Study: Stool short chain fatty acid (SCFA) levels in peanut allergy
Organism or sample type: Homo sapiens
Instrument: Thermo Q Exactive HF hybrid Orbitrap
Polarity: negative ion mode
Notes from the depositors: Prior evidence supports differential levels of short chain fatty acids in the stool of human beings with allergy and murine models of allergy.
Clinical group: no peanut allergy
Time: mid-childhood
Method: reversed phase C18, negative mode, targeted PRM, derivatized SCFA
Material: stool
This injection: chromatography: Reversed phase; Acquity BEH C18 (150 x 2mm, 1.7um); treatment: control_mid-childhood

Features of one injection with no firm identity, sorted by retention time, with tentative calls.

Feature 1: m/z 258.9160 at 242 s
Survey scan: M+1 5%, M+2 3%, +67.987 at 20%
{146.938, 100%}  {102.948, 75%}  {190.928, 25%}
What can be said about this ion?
Reads as inorganic or metal-containing ion.

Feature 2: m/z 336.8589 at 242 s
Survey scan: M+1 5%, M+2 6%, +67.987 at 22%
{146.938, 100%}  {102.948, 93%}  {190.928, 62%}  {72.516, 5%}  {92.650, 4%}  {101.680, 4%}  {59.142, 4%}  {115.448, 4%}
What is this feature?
Reads as inorganic or metal-containing ion.

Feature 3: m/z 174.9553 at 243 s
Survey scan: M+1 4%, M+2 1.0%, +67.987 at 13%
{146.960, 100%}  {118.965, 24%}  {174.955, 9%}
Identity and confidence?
Reads as inorganic or metal-containing ion.

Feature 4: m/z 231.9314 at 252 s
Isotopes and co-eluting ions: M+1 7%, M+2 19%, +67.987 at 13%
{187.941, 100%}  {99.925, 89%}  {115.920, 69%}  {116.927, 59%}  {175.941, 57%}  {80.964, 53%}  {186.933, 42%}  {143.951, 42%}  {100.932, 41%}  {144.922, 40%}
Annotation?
Reads as inorganic or metal-containing ion.

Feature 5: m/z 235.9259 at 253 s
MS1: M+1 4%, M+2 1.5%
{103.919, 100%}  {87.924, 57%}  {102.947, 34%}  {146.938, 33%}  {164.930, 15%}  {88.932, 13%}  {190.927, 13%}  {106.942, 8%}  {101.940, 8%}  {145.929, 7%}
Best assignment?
Reads as inorganic or metal-containing ion.

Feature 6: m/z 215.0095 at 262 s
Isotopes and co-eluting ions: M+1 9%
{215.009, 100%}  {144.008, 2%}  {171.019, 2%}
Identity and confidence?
C10H3N2O4-; most likely C10H4N2O4 as [M-H]-. No structure assigned.
Possible structures for C10H4N2O4 [M-H]- (probability): 49% pyrrolo[3,4-f]isoindole-1,3,5,7-tetrone, O=c1[nH]c(=O)c2cc3c(=O)[nH]c(=O)c3cc12; 11% pyrrolo[3,4-e]isoindole-1,3,6,8-tetrone, O=c1[nH]c(=O)c2c1ccc1c(=O)[nH]c(=O)c12; 4% 3,5-diiminofuro[3,4-f][2]benzofuran-1,7-dione, N=c1oc(=O)c2cc3c(=O)oc(=N)c3cc12; 36% other

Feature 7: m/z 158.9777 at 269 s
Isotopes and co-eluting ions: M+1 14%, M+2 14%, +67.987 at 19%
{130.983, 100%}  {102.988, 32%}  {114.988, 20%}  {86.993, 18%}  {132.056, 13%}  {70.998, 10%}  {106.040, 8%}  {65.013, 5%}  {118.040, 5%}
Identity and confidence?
Likely magnesium adduct ion: MgC2N4O2Na-.

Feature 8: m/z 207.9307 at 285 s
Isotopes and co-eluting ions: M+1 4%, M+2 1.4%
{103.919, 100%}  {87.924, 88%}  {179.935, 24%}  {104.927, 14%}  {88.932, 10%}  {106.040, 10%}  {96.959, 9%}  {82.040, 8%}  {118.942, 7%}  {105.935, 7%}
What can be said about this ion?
Reads as inorganic or metal-containing ion.

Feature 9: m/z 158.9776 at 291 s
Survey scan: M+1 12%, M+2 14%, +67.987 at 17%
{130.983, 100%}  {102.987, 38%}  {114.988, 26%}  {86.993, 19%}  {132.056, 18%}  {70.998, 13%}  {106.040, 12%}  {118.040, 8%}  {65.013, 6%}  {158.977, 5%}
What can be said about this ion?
Likely magnesium adduct ion: MgC2N4O2Na-.

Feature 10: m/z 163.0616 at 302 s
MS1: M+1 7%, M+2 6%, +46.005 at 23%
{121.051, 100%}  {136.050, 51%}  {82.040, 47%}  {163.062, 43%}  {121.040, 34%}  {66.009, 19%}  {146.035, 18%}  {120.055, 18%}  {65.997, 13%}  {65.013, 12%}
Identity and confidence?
Tentative composition C7H7N4O-. The call may need more than this one scan.
Peak assignments: 65.997 = C3NO- loss of C4H7N3; 82.040 = C3H4N3- loss of C4H3NO; 120.055 = C6H6N3- loss of HNCO; 121.040 = C6H5N2O- loss of CH2N2; 121.051 = C5H5N4- loss of C2H2O; 136.050 = C6H6N3O- loss of HCN; 146.035 = C7H4N3O- loss of NH3; 163.062 = C7H7N4O- precursor

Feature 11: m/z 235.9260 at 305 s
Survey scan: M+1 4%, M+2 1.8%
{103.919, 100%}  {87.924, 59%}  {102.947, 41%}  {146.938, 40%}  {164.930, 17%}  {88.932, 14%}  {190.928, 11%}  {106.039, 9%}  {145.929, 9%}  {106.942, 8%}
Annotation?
Reads as inorganic or metal-containing ion.

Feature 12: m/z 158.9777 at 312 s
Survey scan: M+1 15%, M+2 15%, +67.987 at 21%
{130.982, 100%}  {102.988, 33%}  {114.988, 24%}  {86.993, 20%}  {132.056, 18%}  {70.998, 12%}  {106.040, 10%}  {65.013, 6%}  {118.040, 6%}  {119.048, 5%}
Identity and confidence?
Likely magnesium adduct ion: MgC2N4O2Na-.

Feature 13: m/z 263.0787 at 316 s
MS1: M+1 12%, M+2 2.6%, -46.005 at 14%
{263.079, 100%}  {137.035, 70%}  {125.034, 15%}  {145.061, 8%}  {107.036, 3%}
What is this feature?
Tentative composition C11H11N4O4-.
Peak assignments: 107.036 = C4H3N4-; 125.034 = C5H5N2O2-; 137.035 = C6H5N2O2-; 263.079 = C11H11N4O4- precursor

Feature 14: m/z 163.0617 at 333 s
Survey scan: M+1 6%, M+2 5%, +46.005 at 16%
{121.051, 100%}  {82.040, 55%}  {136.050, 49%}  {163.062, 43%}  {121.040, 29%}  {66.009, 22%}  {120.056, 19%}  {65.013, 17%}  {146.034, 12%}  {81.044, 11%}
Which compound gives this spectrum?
Tentative composition C7H7N4O-. The call may need more than this one scan.
Peak assignments: 65.013 = C3HN2- loss of C4H6N2O; 82.040 = C3H4N3- loss of C4H3NO; 120.056 = C6H6N3- loss of HNCO; 121.040 = C6H5N2O- loss of CH2N2; 121.051 = C5H5N4- loss of C2H2O; 136.050 = C6H6N3O- loss of HCN; 163.062 = C7H7N4O- precursor

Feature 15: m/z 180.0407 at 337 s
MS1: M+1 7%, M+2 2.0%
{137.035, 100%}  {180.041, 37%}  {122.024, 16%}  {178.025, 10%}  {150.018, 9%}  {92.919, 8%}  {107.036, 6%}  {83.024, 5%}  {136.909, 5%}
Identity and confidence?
C7H6N3O3-; most likely C7H7N3O3 as [M-H]-. No structure assigned. Class: Benzene and substituted derivatives.
Possible structures for C7H7N3O3 [M-H]- (probability): 23% N-(4-nitroanilino)formamide, O=CNNc1ccc([N+](=O)[O-])cc1; 5% 2-hydrazinyl-5-nitrobenzaldehyde, NNc1ccc([N+](=O)[O-])cc1C=O; 72% other
Peak assignments: 83.024 = C3H3N2O- loss of C4H3NO2; 122.024 = C6H4NO2- loss of CH2N2O; 137.035 = C6H5N2O2- loss of HNCO; 180.041 = C7H6N3O3- precursor

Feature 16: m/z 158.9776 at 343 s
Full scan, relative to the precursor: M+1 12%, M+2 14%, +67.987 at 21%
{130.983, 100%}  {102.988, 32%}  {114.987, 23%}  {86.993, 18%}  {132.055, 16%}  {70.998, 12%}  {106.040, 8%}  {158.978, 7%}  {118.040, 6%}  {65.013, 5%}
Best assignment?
Likely magnesium adduct ion: MgC2N4O2Na-.

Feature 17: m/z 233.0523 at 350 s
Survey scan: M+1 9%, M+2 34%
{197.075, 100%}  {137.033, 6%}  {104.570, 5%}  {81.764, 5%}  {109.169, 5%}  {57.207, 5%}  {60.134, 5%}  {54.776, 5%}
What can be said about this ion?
Tentative composition C9H14ClN2OS-. This scan alone may not settle the call.
Peak assignments: 197.075 = C9H13N2OS- loss of HCl

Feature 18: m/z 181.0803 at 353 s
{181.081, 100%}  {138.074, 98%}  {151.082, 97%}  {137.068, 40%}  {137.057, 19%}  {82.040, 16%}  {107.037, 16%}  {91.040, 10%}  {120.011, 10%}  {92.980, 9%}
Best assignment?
Losses from the precursor: HNCO to 138.074. The spectrum may be mixed.

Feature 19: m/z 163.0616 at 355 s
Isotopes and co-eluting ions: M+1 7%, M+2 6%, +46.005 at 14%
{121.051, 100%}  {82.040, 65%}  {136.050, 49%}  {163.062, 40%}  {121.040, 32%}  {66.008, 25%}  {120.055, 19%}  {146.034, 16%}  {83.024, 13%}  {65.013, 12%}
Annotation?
Losses from the precursor: NH3 to 146.034, HCN to 136.050, C2H2O to 121.051, HNCO to 120.055. Low-mass fragments fit 121.051 C4H9O4-.

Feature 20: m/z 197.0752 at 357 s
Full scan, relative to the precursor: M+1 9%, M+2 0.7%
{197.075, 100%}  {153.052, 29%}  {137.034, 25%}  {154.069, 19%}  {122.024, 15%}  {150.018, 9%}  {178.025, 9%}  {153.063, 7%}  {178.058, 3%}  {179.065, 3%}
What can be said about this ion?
Losses from the precursor: HNCO to 154.069.

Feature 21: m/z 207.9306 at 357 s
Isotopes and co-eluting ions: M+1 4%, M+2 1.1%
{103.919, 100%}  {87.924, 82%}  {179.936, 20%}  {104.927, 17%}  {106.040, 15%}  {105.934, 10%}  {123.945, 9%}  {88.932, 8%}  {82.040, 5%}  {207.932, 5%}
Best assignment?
Reads as inorganic or metal-containing ion.

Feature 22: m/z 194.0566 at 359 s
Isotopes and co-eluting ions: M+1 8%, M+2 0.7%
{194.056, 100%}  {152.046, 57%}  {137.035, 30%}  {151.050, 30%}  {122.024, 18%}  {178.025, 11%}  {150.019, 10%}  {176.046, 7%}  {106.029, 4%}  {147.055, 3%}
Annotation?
Tentatively N'-(4-nitrophenyl)acetohydrazide, CC(=O)NNc1ccc([N+](=O)[O-])cc1 or a related isomer (C8H9N3O3, [M-H]-).
Possible structures for C8H9N3O3 [M-H]- (probability): 33% N'-(4-nitrophenyl)acetohydrazide, CC(=O)NNc1ccc([N+](=O)[O-])cc1; 67% other
Peak assignments: 106.029 = C6H4NO- loss of C2H4N2O2; 122.024 = C6H4NO2- loss of C2H4N2O; 137.035 = C6H5N2O2- loss of C2H3NO; 150.019 = C7H4NO3- loss of CH4N2; 151.050 = C7H7N2O2- loss of HNCO; 152.046 = C6H6N3O2- loss of C2H2O; 176.046 = C8H6N3O2- loss of H2O; 178.025 = C7H4N3O3- loss of CH4; 194.056 = C8H8N3O3- precursor

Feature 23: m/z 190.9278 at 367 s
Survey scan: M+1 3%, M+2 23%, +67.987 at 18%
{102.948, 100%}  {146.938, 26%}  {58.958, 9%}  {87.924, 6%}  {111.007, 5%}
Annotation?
Reads as inorganic or metal-containing ion.

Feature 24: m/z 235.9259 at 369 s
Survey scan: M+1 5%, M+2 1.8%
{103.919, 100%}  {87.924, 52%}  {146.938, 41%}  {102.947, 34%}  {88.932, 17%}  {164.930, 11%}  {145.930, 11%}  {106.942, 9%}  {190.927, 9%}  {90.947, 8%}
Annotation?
Reads as inorganic or metal-containing ion.

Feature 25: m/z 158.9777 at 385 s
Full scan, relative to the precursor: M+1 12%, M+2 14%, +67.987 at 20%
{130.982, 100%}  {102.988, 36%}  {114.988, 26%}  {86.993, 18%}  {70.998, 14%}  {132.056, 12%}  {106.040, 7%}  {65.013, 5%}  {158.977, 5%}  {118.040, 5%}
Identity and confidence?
Losses from the precursor: CO to 130.982, CO2 to 114.988.

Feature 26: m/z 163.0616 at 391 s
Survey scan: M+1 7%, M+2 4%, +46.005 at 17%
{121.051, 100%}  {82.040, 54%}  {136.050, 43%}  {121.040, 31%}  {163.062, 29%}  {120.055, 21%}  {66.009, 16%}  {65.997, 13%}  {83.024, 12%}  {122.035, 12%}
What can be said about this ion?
Tentative composition C7H7N4O-. The call may need more than this one scan.
Peak assignments: 82.040 = C3H4N3- loss of C4H3NO; 83.024 = C3H3N2O- loss of C4H4N2; 120.055 = C6H6N3- loss of HNCO; 121.040 = C6H5N2O- loss of CH2N2; 121.051 = C5H5N4- loss of C2H2O; 122.035 = C5H4N3O- loss of C2H3N; 136.050 = C6H6N3O- loss of HCN; 163.062 = C7H7N4O- precursor

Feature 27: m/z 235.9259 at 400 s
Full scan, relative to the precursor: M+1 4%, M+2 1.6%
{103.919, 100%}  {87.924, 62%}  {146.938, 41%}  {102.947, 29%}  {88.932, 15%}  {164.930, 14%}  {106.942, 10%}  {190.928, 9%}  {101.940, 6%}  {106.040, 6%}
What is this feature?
Reads as inorganic or metal-containing ion.

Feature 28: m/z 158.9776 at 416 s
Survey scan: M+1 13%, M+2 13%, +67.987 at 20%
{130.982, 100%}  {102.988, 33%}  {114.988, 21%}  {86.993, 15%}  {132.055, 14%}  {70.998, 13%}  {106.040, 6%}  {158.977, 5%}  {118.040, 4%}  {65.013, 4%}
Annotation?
Likely magnesium adduct ion: MgC2N4O2Na-.

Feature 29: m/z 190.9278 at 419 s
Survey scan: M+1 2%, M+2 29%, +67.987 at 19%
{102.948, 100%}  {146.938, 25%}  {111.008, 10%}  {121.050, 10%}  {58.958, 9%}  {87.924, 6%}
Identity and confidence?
Reads as inorganic or metal-containing ion.

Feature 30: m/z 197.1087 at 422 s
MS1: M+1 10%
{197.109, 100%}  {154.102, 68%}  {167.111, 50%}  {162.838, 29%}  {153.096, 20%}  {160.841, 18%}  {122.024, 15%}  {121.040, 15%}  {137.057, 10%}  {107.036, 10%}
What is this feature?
Losses from the precursor: HNCO to 154.102.
